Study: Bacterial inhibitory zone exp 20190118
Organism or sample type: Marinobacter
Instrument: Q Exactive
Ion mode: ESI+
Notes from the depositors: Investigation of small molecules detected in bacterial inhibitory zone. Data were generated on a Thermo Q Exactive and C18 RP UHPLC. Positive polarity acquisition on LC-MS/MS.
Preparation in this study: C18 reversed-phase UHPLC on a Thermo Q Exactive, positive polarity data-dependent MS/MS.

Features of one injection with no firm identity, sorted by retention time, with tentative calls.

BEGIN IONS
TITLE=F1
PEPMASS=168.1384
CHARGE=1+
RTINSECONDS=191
83.0858 60 C6H11+ loss of C4H7NO
84.9599 178
85.9633 43
86.0602 439 C4H8NO+ loss of C6H10
102.9704 37
103.9736 9
120.9808 17
143.9971 10
168.1385 999 C10H18NO+ precursor
END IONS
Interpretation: Ion C10H18NO+, likely [M+H]+ of C10H17NO; structure open.
Structure candidates for C10H17NO [M+H]+, most likely first: 1-Cyclohexylpyrrolidin-2-one, O=C1CCCN1C1CCCCC1 11% | something else 89%

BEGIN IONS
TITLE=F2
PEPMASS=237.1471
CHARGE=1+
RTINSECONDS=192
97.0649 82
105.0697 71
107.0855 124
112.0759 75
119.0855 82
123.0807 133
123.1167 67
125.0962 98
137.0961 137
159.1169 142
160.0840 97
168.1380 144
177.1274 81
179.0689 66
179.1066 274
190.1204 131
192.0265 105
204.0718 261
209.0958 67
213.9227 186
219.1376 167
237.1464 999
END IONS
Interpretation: Losses from the precursor: H2O to 219.1376. Low-mass fragments fit 159.1169 C12H15+, 123.1167 C9H15+, 119.0855 C9H11+, 107.0855 C8H11+, 105.0697 C8H9+. No confident formula. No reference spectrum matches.

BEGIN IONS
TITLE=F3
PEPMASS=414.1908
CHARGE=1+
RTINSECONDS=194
107.0492 88 C7H7O+
137.0599 22
145.0651 22
209.0966 23
225.0912 61 C15H13O2+
237.0911 134 C16H13O2+
255.1017 20
267.1010 25
315.1375 44 C22H19O2+ loss of CH9NO4
325.1229 29
343.1331 999 C23H19O3+ loss of H9NO3
361.1437 187 C23H21O4+ loss of 2 H2O + NH3
END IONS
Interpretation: Tentatively OCc1cc(CO)c(O)c(Cc2cc(Cc3cccc(CO)c3O)ccc2O)c1 or a related isomer (C23H24O6, [M+NH4]+). Class: Benzene and substituted derivatives.

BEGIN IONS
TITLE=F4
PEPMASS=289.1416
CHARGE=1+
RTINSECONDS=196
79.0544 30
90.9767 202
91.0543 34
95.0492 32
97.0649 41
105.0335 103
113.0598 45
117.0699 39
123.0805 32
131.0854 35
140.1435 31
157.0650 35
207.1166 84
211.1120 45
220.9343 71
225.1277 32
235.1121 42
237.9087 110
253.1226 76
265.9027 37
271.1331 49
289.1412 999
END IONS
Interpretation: Low-mass fragments fit 140.1435 C9H18N+, 131.0854 C10H11+, 117.0699 C9H9+, 91.0543 C7H7+, 79.0544 C6H7+. Commonly read as 91.0543 (benzyl or tropylium), though other structures fit. No confident formula. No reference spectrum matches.

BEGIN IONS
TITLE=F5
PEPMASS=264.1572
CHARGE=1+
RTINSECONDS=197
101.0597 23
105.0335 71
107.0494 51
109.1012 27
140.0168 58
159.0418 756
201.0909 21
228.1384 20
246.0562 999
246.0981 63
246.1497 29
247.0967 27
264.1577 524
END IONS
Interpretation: Ion formula C13H23NNaO3+; adduct and structure open. Another ion of the same compound would help confirm this. Some main peaks are unassigned, so the spectrum may be mixed.

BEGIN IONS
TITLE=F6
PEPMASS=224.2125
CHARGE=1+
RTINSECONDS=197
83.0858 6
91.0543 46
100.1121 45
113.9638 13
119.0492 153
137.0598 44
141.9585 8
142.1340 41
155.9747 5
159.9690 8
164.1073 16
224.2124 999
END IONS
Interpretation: Low-mass fragments fit 100.1121 C6H14N+. No confident formula. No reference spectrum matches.

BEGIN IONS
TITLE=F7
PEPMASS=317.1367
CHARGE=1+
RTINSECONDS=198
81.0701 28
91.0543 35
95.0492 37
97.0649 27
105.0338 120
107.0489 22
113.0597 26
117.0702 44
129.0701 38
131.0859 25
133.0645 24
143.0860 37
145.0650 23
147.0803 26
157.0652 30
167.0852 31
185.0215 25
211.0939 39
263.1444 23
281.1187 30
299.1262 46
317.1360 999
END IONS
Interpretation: Losses from the precursor: H2O to 299.1262. Ranked ion formulas (unconfirmed): C18H21O5+ (score 0.77, explains 86%); C16H22NaO5+ (score 0.10, explains 91%). Under C18H21O5+: fragment formulas: 299.1262 C18H19O4+, 281.1187 C18H17O3+, 167.0852 C13H11+, 157.0652 C11H9O+, 147.0803 C10H11O+, 145.0650 C10H9O+, 143.0860 C11H11+, 133.0645 C9H9O+, 131.0859 C10H11+, 129.0701 C10H9+, 117.0702 C9H9+, 113.0597 C6H9O2+, 107.0489 C7H7O+, 105.0338 C7H5O+, 97.0649 C6H9O+, 95.0492 C6H7O+, 91.0543 C7H7+, 81.0701 C6H9+. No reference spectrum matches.

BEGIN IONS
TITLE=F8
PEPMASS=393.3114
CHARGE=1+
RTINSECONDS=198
81.0700 40 C6H9+
84.0809 247 C5H10N+
91.0544 21 C7H7+
97.0649 16 C6H9O+
105.0337 18 C7H5O+
107.0492 21 C7H7O+
123.1170 277 C9H15+
124.0216 64
137.0599 24 C8H9O2+
140.1430 29 C9H18N+
195.1381 28 C12H19O2+
229.0468 43
243.1020 20
244.1105 22
254.1751 20 C14H24NO3+
320.2223 301 C19H30NO3+ loss of C4H11N
335.1826 22
375.1143 16
375.1575 104
375.2006 20
376.2885 71
393.3113 999 C23H41N2O3+ precursor
END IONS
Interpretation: Ion C23H41N2O3+, likely [M+H]+ of C23H40N2O3; structure open.
